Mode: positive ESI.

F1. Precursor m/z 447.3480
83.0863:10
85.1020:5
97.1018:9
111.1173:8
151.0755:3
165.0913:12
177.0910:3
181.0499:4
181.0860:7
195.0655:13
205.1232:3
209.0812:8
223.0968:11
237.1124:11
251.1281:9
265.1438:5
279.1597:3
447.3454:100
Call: Best ion formula, uncertain: C28H47O4+. This scan alone may not settle the call. Retention time: 521 s.

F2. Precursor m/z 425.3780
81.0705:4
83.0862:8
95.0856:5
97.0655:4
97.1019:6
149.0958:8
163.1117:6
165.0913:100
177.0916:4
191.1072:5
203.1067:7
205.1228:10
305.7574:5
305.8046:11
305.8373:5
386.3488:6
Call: Best ion formula, uncertain: C30H49O+. Some main peaks are unassigned, so the spectrum may be mixed. Retention time: 572 s.

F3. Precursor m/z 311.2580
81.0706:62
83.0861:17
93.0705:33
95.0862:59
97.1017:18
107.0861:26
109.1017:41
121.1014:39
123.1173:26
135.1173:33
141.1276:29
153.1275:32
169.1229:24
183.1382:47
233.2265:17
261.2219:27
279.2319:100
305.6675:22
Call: Mass differences fit CH4O to 279.2319. Probably FA 18:2;O methyl ester, C19H34O3, as [M+H]+. Retention time: 511 s.

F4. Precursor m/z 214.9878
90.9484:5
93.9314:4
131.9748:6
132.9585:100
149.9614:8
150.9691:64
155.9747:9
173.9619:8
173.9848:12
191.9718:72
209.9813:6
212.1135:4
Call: Reads as inorganic or metal-containing ion. Retention time: 685 s.

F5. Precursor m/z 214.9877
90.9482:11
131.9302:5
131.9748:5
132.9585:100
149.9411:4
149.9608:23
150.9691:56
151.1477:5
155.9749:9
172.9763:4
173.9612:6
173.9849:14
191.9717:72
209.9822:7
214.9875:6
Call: Reads as inorganic or metal-containing ion. Retention time: 415 s.

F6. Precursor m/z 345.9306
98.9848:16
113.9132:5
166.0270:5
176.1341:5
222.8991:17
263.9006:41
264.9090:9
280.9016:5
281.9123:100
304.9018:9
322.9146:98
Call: Reads as inorganic or metal-containing ion. Retention time: 446 s.

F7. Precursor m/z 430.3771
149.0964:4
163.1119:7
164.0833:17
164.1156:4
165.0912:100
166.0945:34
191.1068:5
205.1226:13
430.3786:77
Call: Best ion formula, uncertain: C29H49O2+. The selected precursor is its M+1 isotope peak. Retention time: 563 s.

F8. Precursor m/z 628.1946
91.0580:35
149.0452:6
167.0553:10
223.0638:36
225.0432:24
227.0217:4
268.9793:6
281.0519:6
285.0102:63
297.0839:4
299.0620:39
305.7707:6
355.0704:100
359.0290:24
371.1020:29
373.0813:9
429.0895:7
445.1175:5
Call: Reads as siloxane background ion. Retention time: 542 s.

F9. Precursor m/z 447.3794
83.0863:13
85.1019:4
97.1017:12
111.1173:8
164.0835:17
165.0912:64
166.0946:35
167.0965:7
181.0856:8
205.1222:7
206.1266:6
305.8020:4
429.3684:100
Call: Mass differences fit H2O to 429.3684. Ranked ion formulas (unconfirmed): C24H51N2O5+ (90% of fragment height). If right, neutral C24H50N2O5, [M+H]+. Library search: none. Retention time: 562 s.

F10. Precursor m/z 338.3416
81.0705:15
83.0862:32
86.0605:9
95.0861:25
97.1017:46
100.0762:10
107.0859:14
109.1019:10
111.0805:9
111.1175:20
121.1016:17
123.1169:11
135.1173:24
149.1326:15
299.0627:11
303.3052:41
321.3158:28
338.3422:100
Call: Mass differences fit NH3 to 321.3158, H2O + NH3 to 303.3052. Likely formula C22H43NO ([M+H]+, ion C22H44NO+). Likely class: Fatty Acyls. Retention time: 477 s.

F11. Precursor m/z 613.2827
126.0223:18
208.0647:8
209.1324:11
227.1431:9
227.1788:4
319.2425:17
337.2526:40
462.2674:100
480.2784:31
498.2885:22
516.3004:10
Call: Tentatively 3-Sulfocholyltaurine, CC(CCC(=O)NCCS(=O)(=O)O)C1CCC2C3C(O)CC4CC(OS(=O)(=O)O)CCC4(C)C3CC(O)C12C or a related isomer (C26H45NO10S2, [M+NH4]+). Likely class: Steroids and steroid derivatives. Retention time: 616 s.
Ranked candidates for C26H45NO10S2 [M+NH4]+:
- 0.28 3-Sulfocholyltaurine, CC(CCC(=O)NCCS(=O)(=O)O)C1CCC2C3C(O)CC4CC(OS(=O)(=O)O)CCC4(C)C3CC(O)C12C
- 0.14 CC(CCC(=O)NCCS(=O)(=O)O)C1CCC2C3C(OS(=O)(=O)O)CC4CC(O)CCC4(C)C3CC(O)C12C
- 0.03 CC(CCC(=O)NCCS(=O)(=O)O)C1CCC2C3C(O)CC4CC(O)CCC4(C)C3CC(OS(=O)(=O)O)C12C (in silico)
- 0.55 not listed

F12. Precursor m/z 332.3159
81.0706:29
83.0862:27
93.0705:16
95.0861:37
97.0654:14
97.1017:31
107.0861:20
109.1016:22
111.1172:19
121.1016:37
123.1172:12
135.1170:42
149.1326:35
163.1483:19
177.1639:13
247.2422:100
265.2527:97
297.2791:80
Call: Mass differences fit H2O + NH3 to 297.2791. Tentatively methyl 11-hydroxyoctadecanoate, CCCCCCCC(O)CCCCCCCCCC(=O)OC or a related isomer (C19H38O3, [M+NH4]+). Likely class: Fatty Acyls. Retention time: 518 s.
Ranked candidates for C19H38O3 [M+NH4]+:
- 0.14 Methyl 12-hydroxyoctadecanoate, CCCCCCC(O)CCCCCCCCCCC(=O)OC
- 0.10 methyl 10-hydroxyoctadecanoate, CCCCCCCCC(O)CCCCCCCCC(=O)OC
- 0.08 methyl (9R)-9-hydroxyoctadecanoate, CCCCCCCCCC(O)CCCCCCCC(=O)OC
- 0.07 methyl 11-hydroxyoctadecanoate, CCCCCCCC(O)CCCCCCCCCC(=O)OC
- 0.03 methyl 13-hydroxyoctadecanoate, CCCCCC(O)CCCCCCCCCCCC(=O)OC
- 0.58 not listed

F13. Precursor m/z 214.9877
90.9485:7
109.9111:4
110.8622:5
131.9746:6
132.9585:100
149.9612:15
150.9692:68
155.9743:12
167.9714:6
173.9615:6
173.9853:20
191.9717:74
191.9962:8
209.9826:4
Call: Reads as inorganic or metal-containing ion. Retention time: 716 s.

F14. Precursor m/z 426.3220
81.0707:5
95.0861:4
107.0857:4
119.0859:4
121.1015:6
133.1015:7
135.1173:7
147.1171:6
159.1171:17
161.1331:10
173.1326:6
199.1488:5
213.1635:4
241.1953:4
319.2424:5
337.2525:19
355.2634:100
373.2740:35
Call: Likely Muricholic acid, CC(CCC(=O)O)C1CCC2C3C(O)C(O)C4CC(O)CCC4(C)C3CCC12C (C24H40O5, [M+NH4]+). Retention time: 401 s.
Ranked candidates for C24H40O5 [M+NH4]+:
- 0.72 Muricholic acid, CC(CCC(=O)O)C1CCC2C3C(O)C(O)C4CC(O)CCC4(C)C3CCC12C
- 0.05 CC(CCC(=O)O)C1CCC2C3C(O)CC4CC(O)CCC4(C)C3C(O)CC12C
- 0.23 not listed

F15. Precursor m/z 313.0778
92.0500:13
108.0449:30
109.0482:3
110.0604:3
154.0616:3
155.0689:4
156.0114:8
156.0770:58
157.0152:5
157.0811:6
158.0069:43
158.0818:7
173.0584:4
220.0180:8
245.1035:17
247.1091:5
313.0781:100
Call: Ranked ion formulas (unconfirmed): C11H13N4O7+ (70% of fragment height). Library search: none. Retention time: 365 s.

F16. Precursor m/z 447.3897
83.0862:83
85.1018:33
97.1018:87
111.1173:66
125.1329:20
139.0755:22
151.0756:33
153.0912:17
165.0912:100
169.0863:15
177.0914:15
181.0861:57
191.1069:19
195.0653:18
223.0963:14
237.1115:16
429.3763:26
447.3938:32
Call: Ranked ion formulas (unconfirmed): C23H51N4O4+ (92% of fragment height). If right, neutral C23H50N4O4, [M+H]+. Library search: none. Retention time: 525 s.

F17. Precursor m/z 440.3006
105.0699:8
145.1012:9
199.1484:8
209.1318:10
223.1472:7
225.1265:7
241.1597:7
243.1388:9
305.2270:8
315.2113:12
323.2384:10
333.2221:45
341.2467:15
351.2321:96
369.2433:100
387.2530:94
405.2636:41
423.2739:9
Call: Mass differences fit H2O + NH3 to 405.2636. Likely formula C24H38O6 ([M+NH4]+, ion C24H42NO6+). Retention time: 369 s.
Ranked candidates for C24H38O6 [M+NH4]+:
- 0.15 CC(CCC(=O)O)C1CCC2C3C(=O)C(O)C4CC(O)CCC4(C)C3CC(O)C12C
- 0.11 CC(CCC(=O)O)C1CCC2C3C(O)CC4CC(O)CCC4(C)C3C(=O)C(O)C12C
- 0.05 CC(CCC(=O)O)C1CCC2C3C(O)CC4CC(=O)C(O)CC4(C)C3CC(O)C12C
- 0.69 not listed

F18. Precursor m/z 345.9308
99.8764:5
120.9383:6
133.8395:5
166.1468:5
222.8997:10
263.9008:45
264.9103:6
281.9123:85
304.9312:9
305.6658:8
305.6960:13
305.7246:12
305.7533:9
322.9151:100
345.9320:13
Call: Reads as inorganic or metal-containing ion. Retention time: 521 s.

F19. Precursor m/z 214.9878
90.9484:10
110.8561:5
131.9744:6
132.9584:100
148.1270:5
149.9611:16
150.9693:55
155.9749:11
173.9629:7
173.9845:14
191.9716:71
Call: Reads as inorganic or metal-containing ion. Retention time: 644 s.

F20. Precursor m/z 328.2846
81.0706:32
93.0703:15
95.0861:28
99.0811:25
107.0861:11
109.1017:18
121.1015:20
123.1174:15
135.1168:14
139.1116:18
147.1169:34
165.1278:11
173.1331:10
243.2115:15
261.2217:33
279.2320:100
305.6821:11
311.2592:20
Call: Mass differences fit NH3 to 311.2592. Likely formula C19H34O3 ([M+NH4]+, ion C19H38NO3+). Retention time: 507 s.

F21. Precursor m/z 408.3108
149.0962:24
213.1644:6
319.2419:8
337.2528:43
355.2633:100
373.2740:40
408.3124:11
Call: Mass differences fit H2O + NH3 to 373.2740. Tentatively 7alpha-hydroxy-3-oxo-5beta-cholan-24-oate, CC(CCC(=O)O)C1CCC2C3C(O)CC4CC(=O)CCC4(C)C3CCC12C or a related isomer (C24H38O4, [M+NH4]+). Likely class: Steroids and steroid derivatives. Retention time: 462 s.
Ranked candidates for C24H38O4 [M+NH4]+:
- 0.21 12alpha-hydroxy-3-oxo-5beta-cholan-24-oate, CC(CCC(=O)O)C1CCC2C3CCC4CC(=O)CCC4(C)C3CC(O)C12C
- 0.20 7alpha-hydroxy-3-oxo-5beta-cholan-24-oate, CC(CCC(=O)O)C1CCC2C3C(O)CC4CC(=O)CCC4(C)C3CCC12C
- 0.05 6beta-Hydroxy-3-oxo-5beta-cholan-24-oic Acid, CC(CCC(=O)O)C1CCC2C3CC(O)C4CC(=O)CCC4(C)C3CCC12C
- 0.54 not listed

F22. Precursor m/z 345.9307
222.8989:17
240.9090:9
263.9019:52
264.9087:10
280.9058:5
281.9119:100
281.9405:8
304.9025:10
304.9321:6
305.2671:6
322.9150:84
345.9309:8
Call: Reads as inorganic or metal-containing ion. Retention time: 493 s.

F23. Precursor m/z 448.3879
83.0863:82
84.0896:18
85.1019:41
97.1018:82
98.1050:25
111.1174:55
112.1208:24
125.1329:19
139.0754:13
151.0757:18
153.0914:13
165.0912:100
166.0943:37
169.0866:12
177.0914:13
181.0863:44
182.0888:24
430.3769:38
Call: Mass differences fit H2O to 430.3769. Best ion formula, uncertain: C29H51O3+. The selected precursor is its M+1 isotope peak. Retention time: 527 s.

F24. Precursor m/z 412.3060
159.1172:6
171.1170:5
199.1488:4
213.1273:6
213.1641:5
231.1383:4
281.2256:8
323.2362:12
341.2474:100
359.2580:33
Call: Tentatively Norcholic acid, CC(CC(=O)O)C1CCC2C3C(O)CC4CC(O)CCC4(C)C3CC(O)C12C (C23H38O5, [M+NH4]+). Retention time: 407 s.
Ranked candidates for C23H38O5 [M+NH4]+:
- 0.53 Norcholic acid, CC(CC(=O)O)C1CCC2C3C(O)CC4CC(O)CCC4(C)C3CC(O)C12C
- 0.08 CC(CCC(=O)O)C1CCC2C1C(O)CC1C2C(O)CC2CC(O)CCC21C
- 0.05 CC(CCC(=O)O)C1CCC2C3C(O)CC4CC(O)CCC4C3CC(O)C12C
- 0.04 Noravicholic acid, CC(CC(=O)O)C1C(O)CC2C3C(O)CC4CC(O)CCC4(C)C3CCC21C
- 0.04 CC(CCC(=O)O)C1C(O)CC2C1CCC1C2C(O)CC2CC(O)CCC21C
- 0.26 not listed

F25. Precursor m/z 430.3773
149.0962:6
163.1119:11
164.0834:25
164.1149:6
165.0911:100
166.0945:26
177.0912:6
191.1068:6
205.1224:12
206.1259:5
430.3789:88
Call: Likely formula C29H48O2 ([M+H]+, ion C29H49O2+). Likely class: Steroids and steroid derivatives. The selected precursor is its M+1 isotope peak. Retention time: 533 s.

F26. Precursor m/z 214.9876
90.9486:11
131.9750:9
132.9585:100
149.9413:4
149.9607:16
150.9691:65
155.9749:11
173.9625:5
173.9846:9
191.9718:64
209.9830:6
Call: Reads as inorganic or metal-containing ion. Retention time: 370 s.

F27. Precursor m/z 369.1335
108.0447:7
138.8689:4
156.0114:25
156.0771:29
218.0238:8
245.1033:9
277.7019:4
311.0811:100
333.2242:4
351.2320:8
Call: No formula scored well. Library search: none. Retention time: 365 s.

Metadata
Sample origin: Mus musculus
Mass spectrometer: Q Exactive
Preparation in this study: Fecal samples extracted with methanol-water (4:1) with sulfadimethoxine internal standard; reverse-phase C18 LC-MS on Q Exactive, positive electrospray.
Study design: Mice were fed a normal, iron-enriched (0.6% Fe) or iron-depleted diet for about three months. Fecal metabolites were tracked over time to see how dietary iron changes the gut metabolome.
Material: feces
Method: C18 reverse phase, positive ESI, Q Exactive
Health: healthy
Extract: methanol-water (4:1)
Project: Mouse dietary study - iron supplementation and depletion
